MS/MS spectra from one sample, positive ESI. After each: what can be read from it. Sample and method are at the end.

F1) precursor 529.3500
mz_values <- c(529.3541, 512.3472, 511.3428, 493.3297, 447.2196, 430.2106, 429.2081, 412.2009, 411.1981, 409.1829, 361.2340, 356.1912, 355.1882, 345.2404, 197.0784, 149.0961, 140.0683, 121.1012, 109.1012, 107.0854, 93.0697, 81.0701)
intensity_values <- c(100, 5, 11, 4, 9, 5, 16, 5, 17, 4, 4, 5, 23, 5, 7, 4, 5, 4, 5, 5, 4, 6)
Losses from the precursor: 2 H2O to 493.3297. Small ions: 109.1012 C8H13+, 107.0854 C8H11+, 93.0697 C7H9+, 81.0701 C6H9+. RT 4.4 min.

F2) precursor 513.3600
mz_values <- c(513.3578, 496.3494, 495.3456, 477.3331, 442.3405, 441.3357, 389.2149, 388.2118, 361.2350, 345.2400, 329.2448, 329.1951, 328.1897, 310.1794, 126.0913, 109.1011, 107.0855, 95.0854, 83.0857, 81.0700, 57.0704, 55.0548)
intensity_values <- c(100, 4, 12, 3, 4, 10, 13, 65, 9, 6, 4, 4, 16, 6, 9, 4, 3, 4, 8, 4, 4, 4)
Tentative composition C32H49O5+. This scan alone may not settle the call. RT 5.0 min.

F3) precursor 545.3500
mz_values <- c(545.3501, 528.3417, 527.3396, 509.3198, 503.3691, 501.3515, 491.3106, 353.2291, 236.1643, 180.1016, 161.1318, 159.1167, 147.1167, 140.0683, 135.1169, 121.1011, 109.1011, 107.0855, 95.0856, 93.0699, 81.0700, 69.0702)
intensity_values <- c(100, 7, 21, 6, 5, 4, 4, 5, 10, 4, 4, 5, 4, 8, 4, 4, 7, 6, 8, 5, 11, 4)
Losses from the precursor: H2O to 527.3396. Tentative composition C32H49O7+. This scan alone may not settle the call. RT 4.4 min.

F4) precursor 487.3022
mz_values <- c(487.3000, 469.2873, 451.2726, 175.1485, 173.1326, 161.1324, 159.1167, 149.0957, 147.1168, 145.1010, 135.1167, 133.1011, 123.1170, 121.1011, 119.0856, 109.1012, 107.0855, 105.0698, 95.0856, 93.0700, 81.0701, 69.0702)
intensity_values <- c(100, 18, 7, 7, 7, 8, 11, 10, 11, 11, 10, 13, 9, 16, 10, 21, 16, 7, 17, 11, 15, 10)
Tentative composition C27H44NaO6+. This scan alone may not settle the call. RT 4.2 min.

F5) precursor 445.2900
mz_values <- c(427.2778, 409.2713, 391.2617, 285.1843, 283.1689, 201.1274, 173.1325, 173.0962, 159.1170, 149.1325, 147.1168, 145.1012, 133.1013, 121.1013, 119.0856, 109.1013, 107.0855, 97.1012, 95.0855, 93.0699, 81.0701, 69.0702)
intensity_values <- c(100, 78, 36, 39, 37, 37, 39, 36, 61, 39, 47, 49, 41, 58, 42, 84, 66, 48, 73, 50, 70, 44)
Losses from the precursor: H2O to 427.2778. Formula candidates: C22H41N2O7+ 0.74. Top candidate: [M+H]+ of C22H40N2O7. Under C22H41N2O7+: main product ions: 427.2778 C22H39N2O6+, 409.2713 C22H37N2O5+, 109.1013 C8H13+. RT 4.1 min.

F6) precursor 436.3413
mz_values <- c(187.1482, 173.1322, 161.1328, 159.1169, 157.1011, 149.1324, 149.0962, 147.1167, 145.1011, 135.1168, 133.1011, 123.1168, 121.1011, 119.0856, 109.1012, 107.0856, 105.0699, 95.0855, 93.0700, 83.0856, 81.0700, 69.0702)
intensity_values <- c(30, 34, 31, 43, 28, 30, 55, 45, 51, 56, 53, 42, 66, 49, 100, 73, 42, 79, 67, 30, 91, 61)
Formula candidates: C26H46NO4+ 0.83. Top candidate: [M+H]+ of C26H45NO4. Under C26H46NO4+: fragment formulas: 109.1012 C8H13+, 107.0856 C8H11+, 95.0855 C7H11+, 93.0700 C7H9+, 81.0700 C6H9+, 69.0702 C5H9+. RT 5.0 min.

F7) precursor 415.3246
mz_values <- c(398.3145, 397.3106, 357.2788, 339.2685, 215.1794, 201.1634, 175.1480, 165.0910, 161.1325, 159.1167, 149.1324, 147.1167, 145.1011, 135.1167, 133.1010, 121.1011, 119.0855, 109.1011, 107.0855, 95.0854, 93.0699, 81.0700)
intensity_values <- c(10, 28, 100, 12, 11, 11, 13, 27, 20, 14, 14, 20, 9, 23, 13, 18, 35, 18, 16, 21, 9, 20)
Small ions: 147.1167 C11H15+, 135.1167 C10H15+, 119.0855 C9H11+, 95.0854 C7H11+, 81.0700 C6H9+. RT 4.9 min.

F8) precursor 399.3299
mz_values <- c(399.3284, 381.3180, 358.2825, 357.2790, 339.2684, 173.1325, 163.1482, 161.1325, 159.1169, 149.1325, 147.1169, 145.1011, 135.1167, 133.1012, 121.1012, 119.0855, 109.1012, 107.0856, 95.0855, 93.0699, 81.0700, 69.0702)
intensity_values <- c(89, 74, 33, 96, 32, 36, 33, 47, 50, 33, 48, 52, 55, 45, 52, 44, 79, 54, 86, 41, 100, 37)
Losses from the precursor: H2O to 381.3180. Small ions: 135.1167 C10H15+, 109.1012 C8H13+, 107.0856 C8H11+, 95.0855 C7H11+, 81.0700 C6H9+. RT 4.4 min.

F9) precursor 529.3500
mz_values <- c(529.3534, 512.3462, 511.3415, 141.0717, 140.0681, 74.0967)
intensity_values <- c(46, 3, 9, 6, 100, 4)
Ion C30H50NaO6+, likely [M+Na]+ of C30H50O6; structure open. Some main peaks are unassigned, so the spectrum may be mixed. RT 4.8 min.

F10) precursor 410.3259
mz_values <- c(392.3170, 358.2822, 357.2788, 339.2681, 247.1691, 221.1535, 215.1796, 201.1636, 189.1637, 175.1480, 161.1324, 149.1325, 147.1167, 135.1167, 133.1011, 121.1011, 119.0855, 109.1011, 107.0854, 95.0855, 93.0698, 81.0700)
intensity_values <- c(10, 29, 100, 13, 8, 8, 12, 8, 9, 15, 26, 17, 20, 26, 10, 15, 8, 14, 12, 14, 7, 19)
Losses from the precursor: H2O to 392.3170. Peaks explained: 357.2788 C24H37O2+, 161.1324 C12H17+, 135.1167 C10H15+. [M+NH4]+ of C24H40O4; probably Deoxycholic acid, CC(CCC(=O)O)C1CCC2C3CCC4CC(O)CCC4(C)C3CC(O)C12C or a near isomer. Likely class: Steroids and steroid derivatives. RT 4.4 min.
Candidates for C24H40O4 [M+NH4]+, with the chance of each: Deoxycholic acid, CC(CCC(=O)O)C1CCC2C3CCC4CC(O)CCC4(C)C3CC(O)C12C: 0.41; Hyodeoxycholic acid, CC(CCC(=O)O)C1CCC2C3CC(O)C4CC(O)CCC4(C)C3CCC12C: 0.08; ChenoDeoxyCholic acid, CC(CCC(=O)O)C1CCC2C3C(O)CC4CC(O)CCC4(C)C3CCC12C: 0.08; CC(CCC(=O)O)C1CCC2C3CCC4CC(O)CCC4(C)C3C(O)CC12C: 0.04; 11beta,12beta-Dihydroxy-5beta-cholan-24-oic Acid, CC(CCC(=O)O)C1CCC2C3CCC4CCCCC4(C)C3C(O)C(O)C12C: 0.04; other: 0.35

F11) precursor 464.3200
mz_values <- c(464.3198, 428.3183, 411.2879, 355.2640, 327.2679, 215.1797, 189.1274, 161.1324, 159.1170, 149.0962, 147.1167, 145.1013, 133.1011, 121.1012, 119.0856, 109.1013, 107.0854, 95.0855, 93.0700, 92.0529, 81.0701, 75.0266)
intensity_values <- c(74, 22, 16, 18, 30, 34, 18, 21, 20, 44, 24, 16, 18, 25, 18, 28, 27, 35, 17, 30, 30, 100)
Ion C27H46NO3S+, likely [M+H]+ of C27H45NO3S; structure open. RT 4.7 min.
Candidates for C27H45NO3S [M+H]+, with the chance of each: CSCCNC(=O)CCC(C)C1CCC2C3CCC4CC(O)CCC4(C)C3CC(=O)C12C (in silico): 0.22; other: 0.78

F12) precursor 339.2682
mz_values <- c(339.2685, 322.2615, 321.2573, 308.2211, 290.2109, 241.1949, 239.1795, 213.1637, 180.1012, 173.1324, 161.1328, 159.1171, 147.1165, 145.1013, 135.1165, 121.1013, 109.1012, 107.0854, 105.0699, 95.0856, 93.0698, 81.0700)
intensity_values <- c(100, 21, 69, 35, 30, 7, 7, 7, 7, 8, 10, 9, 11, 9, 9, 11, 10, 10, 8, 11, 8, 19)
Losses from the precursor: H2O to 321.2573. Fragments: 321.2573 C24H33+, 147.1165 C11H15+, 95.0856 C7H11+, 81.0700 C6H9+. Tentative composition C24H35O+. RT 4.3 min.
Candidates for C24H34O [M+H]+, with the chance of each: CC12CCC3C(CCC4CC(=C5C=CC=C5)CCC43C)C1CCC2O: 0.22; CC(C=CC1=C(C=CC2=C(C)CCCC2(C)C)CCCCC1)=CC=O: 0.09; other: 0.69

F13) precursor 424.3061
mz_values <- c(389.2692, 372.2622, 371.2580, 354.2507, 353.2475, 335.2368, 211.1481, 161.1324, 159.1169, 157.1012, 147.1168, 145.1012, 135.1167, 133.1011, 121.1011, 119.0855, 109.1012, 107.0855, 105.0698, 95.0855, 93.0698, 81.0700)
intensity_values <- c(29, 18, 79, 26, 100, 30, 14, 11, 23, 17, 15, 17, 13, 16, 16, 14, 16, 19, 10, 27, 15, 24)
Losses from the precursor: H2O + NH3 to 389.2692. [M+NH4]+ of C24H38O5; probably CC(CCC(=O)O)C1CCC2C3C(=O)C(O)C4CC(O)CCC4(C)C3CCC12C or a near isomer. Likely class: Steroids and steroid derivatives. RT 4.0 min.
Candidates for C24H38O5 [M+NH4]+, with the chance of each: CC(CCC(=O)O)C1CCC2C3C(=O)C(O)C4CC(O)CCC4(C)C3CCC12C: 0.14; other: 0.86

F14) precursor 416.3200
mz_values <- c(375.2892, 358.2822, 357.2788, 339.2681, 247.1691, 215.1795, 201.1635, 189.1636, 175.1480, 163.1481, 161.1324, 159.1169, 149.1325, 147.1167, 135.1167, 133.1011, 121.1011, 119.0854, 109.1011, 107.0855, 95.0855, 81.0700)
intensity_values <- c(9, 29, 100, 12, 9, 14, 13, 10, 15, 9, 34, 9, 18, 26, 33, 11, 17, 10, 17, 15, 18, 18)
Small ions: 161.1324 C12H17+, 149.1325 C11H17+, 147.1167 C11H15+, 135.1167 C10H15+, 95.0855 C7H11+. RT 4.4 min.

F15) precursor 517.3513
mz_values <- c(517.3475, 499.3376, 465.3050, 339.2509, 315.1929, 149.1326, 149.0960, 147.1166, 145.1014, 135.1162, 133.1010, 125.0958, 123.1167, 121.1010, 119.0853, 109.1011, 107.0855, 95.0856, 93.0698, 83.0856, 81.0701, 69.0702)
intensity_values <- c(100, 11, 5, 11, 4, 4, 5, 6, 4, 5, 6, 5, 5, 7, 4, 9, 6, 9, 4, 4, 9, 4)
Fragment formulas: 499.3376 C29H48NaO5+, 109.1011 C8H13+, 95.0856 C7H11+, 81.0701 C6H9+. Ion C29H50NaO6+, likely [M+Na]+ of C29H50O6; structure open. RT 5.0 min.

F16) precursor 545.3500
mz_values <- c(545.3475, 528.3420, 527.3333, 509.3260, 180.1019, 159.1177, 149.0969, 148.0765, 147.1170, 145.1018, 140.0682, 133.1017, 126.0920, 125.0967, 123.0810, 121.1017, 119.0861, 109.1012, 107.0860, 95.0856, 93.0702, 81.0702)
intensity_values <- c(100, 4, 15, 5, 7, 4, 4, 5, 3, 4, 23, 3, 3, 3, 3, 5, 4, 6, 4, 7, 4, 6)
Tentative composition C32H49O7+. This scan alone may not settle the call. RT 4.0 min.

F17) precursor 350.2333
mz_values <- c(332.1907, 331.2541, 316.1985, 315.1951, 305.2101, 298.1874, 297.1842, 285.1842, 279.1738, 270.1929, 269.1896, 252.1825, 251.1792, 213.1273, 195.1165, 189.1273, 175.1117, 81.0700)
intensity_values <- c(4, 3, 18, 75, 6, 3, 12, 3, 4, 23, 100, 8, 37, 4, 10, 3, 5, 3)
Losses from the precursor: H2O + NH3 to 315.1951. Fragments: 315.1951 C20H27O3+, 305.2101 C19H29O3+, 297.1842 C20H25O2+, 269.1896 C19H25O+, 251.1792 C19H23+, 175.1117 C12H15O+. Tentatively CC(C)(O)c1ccc2c(c1)C(O)CC1C(C)(C(=O)O)CCCC21C or a related isomer (C20H28O4, [M+NH4]+). RT 4.0 min.
Candidates for C20H28O4 [M+NH4]+, with the chance of each: CC(C)(O)c1ccc2c(c1)C(O)CC1C(C)(C(=O)O)CCCC21C: 0.28; CC(CO)c1ccc2c(c1)C(O)CC1C(C)(C(=O)O)CCCC21C: 0.12; 1beta,7beta-Dihydroxydehydroabietic acid, CC(C)c1ccc2c(c1)C(O)CC1C(C)(C(=O)O)CCC(O)C21C: 0.05; CC(C)(O)c1ccc2c(c1)CCC1C(C)(C(=O)O)CCC(O)C21C: 0.03; CC(O)(CO)c1ccc2c(c1)CCC1C(C)(C(=O)O)CCCC21C: 0.03; other: 0.49

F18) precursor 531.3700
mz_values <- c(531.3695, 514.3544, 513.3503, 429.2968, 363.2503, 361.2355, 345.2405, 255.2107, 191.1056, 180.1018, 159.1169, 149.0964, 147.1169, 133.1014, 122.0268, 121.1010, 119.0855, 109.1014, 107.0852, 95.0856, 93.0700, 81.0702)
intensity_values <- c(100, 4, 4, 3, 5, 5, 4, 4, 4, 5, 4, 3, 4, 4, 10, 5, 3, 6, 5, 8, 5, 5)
Tentative composition C32H51O6+. This scan alone may not settle the call. RT 4.0 min.

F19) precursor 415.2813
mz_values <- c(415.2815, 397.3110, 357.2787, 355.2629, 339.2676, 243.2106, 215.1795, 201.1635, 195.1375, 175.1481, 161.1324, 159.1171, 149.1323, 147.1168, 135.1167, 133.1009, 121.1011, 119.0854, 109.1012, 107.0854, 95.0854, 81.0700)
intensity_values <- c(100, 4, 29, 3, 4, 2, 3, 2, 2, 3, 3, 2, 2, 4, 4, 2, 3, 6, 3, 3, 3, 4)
Peaks explained: 357.2787 C24H37O2+, 119.0854 C9H11+. [M+Na]+ of C24H40O4; probably ChenoDeoxyCholic acid, CC(CCC(=O)O)C1CCC2C3C(O)CC4CC(O)CCC4(C)C3CCC12C or a near isomer. Likely class: Steroids and steroid derivatives. RT 5.0 min.
Candidates for C24H40O4 [M+Na]+, with the chance of each: Deoxycholic acid, CC(CCC(=O)O)C1CCC2C3CCC4CC(O)CCC4(C)C3CC(O)C12C: 0.30; CC(CCC(=O)O)C1CCC2C3CCC4CC(O)CCC4(C)C3C(O)CC12C: 0.07; ChenoDeoxyCholic acid, CC(CCC(=O)O)C1CCC2C3C(O)CC4CC(O)CCC4(C)C3CCC12C: 0.07; other: 0.56

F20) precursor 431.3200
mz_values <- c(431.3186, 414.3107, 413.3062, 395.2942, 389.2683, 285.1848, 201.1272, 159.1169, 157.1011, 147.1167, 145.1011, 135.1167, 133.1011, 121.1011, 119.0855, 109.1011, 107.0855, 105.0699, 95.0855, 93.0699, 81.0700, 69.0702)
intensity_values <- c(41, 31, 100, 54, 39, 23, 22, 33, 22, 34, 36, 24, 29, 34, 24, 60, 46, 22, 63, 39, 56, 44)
Small ions: 109.1011 C8H13+, 107.0855 C8H11+, 95.0855 C7H11+, 81.0700 C6H9+, 69.0702 C5H9+. Formula candidates: C24H47O4S+ 0.12. RT 4.3 min.

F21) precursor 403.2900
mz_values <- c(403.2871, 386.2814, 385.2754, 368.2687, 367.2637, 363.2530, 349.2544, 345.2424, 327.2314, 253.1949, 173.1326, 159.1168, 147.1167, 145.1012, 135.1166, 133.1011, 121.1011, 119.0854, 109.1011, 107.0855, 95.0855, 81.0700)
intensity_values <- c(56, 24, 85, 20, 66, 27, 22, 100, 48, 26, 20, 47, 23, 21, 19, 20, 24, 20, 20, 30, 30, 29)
Small ions: 159.1168 C12H15+, 147.1167 C11H15+, 107.0855 C8H11+, 95.0855 C7H11+, 81.0700 C6H9+. RT 4.0 min.

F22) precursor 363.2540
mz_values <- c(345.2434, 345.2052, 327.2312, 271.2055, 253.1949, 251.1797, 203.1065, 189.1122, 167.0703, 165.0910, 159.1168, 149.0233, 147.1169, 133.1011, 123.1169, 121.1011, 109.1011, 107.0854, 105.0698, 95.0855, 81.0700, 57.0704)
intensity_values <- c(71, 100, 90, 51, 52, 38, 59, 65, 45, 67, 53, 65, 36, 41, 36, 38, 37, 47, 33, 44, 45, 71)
Losses from the precursor: H2O to 345.2434. Tentative composition C22H35O4+. RT 4.1 min.

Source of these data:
Species: Rattus norvegicus
Acquired on: Q Exactive
Preparation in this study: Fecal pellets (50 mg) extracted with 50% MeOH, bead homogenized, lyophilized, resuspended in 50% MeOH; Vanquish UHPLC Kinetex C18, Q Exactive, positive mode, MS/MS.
Sample metadata: material: feces
Study: ONR RatStudy
Repository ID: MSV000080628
